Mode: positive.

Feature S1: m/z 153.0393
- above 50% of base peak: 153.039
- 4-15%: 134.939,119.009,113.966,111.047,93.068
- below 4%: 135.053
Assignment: Best ion formula, uncertain: C4H9O6+. This ion alone may not settle the call. Elutes at 0.4 min.

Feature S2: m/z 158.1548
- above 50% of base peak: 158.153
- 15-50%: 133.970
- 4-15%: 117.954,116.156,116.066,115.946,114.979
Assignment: Likely inorganic or metal-containing ion. This scan alone may not settle the call. Elutes at 5.8 min.

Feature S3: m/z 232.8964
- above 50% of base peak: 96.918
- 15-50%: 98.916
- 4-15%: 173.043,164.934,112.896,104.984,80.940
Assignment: Likely inorganic or metal-containing ion. Elutes at 0.2 min.

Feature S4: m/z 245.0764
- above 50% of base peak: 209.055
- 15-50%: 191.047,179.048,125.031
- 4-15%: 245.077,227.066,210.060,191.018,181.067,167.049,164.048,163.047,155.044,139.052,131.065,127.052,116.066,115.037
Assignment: [M+H]+ of C9H12N2O6; best candidate, uncertain: Pseudouridine, O=c1[nH]cc(C2OC(CO)C(O)C2O)c(=O)[nH]1. This scan alone may not settle the call. Elutes at 0.3 min.
Structure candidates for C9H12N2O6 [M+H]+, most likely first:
  Pseudouridine, O=c1[nH]cc(C2OC(CO)C(O)C2O)c(=O)[nH]1 52%
  5-(3,4,5-trihydroxyoxan-2-yl)-1H-pyrimidine-2,4-dione, O=c1[nH]cc(C2OCC(O)C(O)C2O)c(=O)[nH]1 16%
  NC(=O)c1coc(C2OC(CO)C(O)C2O)n1 3%
  not listed 29%
Annotated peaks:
  245.077: C9H13N2O6+ (precursor)
  227.066: C9H11N2O5+
  209.055: C9H9N2O4+
  155.044: C6H7N2O3+
  115.037: C5H7O3+

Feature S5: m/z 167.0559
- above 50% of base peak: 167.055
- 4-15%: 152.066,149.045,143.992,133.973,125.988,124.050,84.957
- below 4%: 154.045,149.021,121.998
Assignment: Losses from the precursor: H2O to 149.045, HNCO to 124.050, C2H7N to 121.998. Elutes at 0.6 min.

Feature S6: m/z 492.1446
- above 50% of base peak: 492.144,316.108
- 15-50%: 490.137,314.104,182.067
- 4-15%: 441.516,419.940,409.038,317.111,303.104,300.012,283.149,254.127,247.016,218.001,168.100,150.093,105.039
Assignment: Losses from the precursor: C6H8O6 to 316.108. Elutes at 2.3 min.

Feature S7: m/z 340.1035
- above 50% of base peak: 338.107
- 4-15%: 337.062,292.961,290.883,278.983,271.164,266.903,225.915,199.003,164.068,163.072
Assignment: Best ion formula, uncertain: C15H18NO8+. This scan alone may not settle the call. Much of the strong signal is not assigned to this ion. Elutes at 0.8 min.

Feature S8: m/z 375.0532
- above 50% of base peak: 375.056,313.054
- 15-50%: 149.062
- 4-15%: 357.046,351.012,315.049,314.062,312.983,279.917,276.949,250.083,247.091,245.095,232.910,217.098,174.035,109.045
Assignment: C18H13ClFN2O4+; most likely C18H12ClFN2O4 as [M+H]+. No structure assigned. Elutes at 2.9 min.
Structure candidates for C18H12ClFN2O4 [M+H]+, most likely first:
  O=C(c1ccccc1F)c1cc(Cl)ccc1-n1c(C(=O)O)cnc1CO (in silico) 14%
  O=C(O)C(C(=O)O)C1=Nc2ccc(Cl)cc2C(c2ccccc2F)=NC1 3%
  not listed 83%
Annotated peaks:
  375.056: C18H13ClFN2O4+ (precursor)
  357.046: C18H11ClFN2O3+
  315.049: C16H12ClN2O3+
  313.054: C17H11ClFN2O+
  250.083: C16H12NO2+
  174.035: C10H5FNO+
  109.045: C7H6F+

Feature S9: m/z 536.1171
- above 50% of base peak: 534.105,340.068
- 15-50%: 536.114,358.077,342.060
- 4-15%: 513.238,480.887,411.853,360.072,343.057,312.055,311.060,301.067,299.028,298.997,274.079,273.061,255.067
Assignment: Ranked ion formulas (unconfirmed): C27H22NO11+ (score 0.09, explains 84%). Elutes at 2.7 min.

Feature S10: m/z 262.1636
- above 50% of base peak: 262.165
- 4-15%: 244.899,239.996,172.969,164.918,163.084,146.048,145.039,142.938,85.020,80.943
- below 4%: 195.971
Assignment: Best ion formula, uncertain: C12H24NO5+. This scan alone may not settle the call. Elutes at 0.5 min.

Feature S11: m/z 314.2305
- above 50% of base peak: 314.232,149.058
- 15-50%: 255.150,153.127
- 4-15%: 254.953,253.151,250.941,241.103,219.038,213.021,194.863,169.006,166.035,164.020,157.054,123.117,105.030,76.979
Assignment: Best ion formula, uncertain: C17H32NO4+. Class: Fatty Acyls. This scan alone may not settle the call. Elutes at 3.4 min.
Annotated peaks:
  314.232: C17H32NO4+ (precursor)
  153.127: C10H17O+
  149.058: C9H9O2+
  123.117: C9H15+

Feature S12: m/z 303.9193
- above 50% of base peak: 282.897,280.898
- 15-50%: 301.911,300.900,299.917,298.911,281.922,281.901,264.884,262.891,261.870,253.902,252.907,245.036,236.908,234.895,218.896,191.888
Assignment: Losses from the precursor: C3H6 to 261.870. Elutes at 6.8 min.

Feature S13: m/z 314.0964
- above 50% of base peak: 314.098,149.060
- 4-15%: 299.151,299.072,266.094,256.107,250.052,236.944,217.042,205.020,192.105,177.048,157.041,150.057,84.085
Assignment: Best ion formula, uncertain: C16H16N3O2S+. This ion alone may not settle the call. Elutes at 2.4 min.
Annotated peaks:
  314.098: C16H16N3O2S+ (precursor)
  256.107: C14H14N3O2+
  217.042: C11H9N2OS+
  177.048: C9H9N2S+
  157.041: C6H9N2OS+
  149.060: C9H9O2+

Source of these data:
Species: Homo sapiens
MS platform: maXis
Sample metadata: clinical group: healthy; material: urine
Project: DrugMetabolism
Repository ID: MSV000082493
